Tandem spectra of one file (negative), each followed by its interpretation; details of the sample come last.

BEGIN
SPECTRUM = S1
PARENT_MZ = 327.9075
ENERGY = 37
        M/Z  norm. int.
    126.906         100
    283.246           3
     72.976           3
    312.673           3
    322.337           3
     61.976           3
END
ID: Reads as inorganic or metal-containing ion. Confidence 0.65. Observed at 2.3 min.

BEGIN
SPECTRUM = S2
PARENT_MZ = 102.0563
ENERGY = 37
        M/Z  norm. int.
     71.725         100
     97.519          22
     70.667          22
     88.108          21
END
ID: Ion formula probably C4H8NO2-. May be an in-source fragment. Much of the strong signal is not assigned to this ion. Observed at 2.3 min.

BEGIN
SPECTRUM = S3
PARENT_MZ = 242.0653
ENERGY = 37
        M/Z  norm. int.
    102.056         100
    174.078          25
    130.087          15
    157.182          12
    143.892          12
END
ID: No confident match or formula. Observed at 2.3 min.

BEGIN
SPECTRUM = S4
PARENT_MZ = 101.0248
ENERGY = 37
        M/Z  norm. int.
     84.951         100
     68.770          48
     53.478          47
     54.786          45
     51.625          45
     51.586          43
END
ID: Composition C4H5O3-; not identified further. A better scan would help confirm this. The spectrum may be mixed. Observed at 2.3 min.

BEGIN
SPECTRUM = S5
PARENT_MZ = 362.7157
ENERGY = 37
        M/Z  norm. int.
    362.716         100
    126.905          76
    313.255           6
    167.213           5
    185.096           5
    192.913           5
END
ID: Reads as inorganic or metal-containing ion. Confidence 0.65. Observed at 2.3 min.

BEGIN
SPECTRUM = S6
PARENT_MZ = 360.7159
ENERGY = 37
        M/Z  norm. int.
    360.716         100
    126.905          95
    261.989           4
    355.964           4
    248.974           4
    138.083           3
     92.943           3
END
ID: Reads as inorganic or metal-containing ion. Confidence 0.65. Observed at 2.4 min.

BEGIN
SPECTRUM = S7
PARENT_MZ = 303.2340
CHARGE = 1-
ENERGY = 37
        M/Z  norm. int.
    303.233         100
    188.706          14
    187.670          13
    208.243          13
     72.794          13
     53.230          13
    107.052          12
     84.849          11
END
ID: Ion formula probably C20H31O2-. A better scan would help confirm this. Observed at 2.4 min.

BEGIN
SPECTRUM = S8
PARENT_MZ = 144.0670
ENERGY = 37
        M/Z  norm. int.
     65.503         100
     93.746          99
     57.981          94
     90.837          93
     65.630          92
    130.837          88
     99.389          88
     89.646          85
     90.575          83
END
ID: Composition C6H10NO3-; not identified further. A better scan would help confirm this. Much of the strong signal is not assigned to this ion. Observed at 2.4 min.

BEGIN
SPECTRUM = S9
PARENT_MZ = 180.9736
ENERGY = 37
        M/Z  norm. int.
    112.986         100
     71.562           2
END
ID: Tentatively Trifluoroacetic acid, O=C(O)C(F)(F)F (C2HF3O2, [M-H+HCOONa]-). This ion alone may not settle the call. Confidence 0.69. Observed at 2.4 min.
Peak formulas, by exact mass: 112.986 = C2F3O2- (CHNaO2 lost)

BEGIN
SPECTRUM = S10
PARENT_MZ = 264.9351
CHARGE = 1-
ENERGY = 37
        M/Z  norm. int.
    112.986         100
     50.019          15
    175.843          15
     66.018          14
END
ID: Reads as inorganic or metal-containing ion. Confidence 0.65. Observed at 2.4 min.

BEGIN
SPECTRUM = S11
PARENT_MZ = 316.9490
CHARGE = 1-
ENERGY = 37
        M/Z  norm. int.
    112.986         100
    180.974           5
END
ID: Probably not a sample metabolite as such: salt cluster ion, C5HO6F6Na2-. Confidence 0.95. Observed at 2.4 min.

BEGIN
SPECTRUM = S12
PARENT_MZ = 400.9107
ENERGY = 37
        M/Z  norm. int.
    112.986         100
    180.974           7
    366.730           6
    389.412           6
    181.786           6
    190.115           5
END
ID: Reads as inorganic or metal-containing ion. Confidence 0.65. Observed at 2.5 min.

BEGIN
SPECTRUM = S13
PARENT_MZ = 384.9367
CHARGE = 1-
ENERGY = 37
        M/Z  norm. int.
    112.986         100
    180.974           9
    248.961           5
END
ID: Probably not a sample metabolite as such: salt cluster ion, C6O6F9Na2-. Confidence 0.96. Observed at 2.5 min.

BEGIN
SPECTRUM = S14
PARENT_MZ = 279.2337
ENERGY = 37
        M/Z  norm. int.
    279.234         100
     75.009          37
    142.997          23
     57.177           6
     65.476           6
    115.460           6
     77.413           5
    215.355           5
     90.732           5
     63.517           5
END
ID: Ion formula probably C18H31O2-. A better scan would help confirm this. Observed at 2.5 min.

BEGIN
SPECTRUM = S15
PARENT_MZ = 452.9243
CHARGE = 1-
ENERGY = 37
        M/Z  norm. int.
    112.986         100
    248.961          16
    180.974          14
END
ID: Reads as inorganic or metal-containing ion. Confidence 0.80. Observed at 2.5 min.

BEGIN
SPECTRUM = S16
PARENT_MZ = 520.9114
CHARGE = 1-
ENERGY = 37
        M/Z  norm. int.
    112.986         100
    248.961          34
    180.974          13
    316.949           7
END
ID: Reads as inorganic or metal-containing ion. Confidence 0.80. Observed at 2.5 min.

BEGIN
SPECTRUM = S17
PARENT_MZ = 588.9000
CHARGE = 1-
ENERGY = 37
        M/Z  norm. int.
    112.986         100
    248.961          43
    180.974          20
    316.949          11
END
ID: Reads as inorganic or metal-containing ion. Confidence 0.80. Observed at 2.5 min.

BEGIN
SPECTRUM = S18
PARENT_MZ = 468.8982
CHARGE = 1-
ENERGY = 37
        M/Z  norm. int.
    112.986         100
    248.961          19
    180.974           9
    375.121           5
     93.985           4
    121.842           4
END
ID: Probably not a sample metabolite as such: salt cluster ion, C7H3O10F6Na3K-. Confidence 0.67. Observed at 2.5 min.

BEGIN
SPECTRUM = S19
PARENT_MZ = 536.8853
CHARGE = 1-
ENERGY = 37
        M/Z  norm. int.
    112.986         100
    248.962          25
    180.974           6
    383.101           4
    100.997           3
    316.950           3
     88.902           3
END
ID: Reads as inorganic or metal-containing ion. Confidence 0.80. Observed at 2.5 min.

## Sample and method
Species: Mus musculus
MS platform: Thermo Q Exactive Plus Orbitrap
Run details: treatment: 5 mM glutamine resupply after glutamine-free medium; time: 60 min after glutamine; genotype: wild type; material: primary hepatocytes; chromatography: Other; HILICpak VT50 2D column (150 mm x 2.0 mm, 5 µm particle size, Shodex, Japan)
Study: GLS2KO vs WT mouse hepatocytes
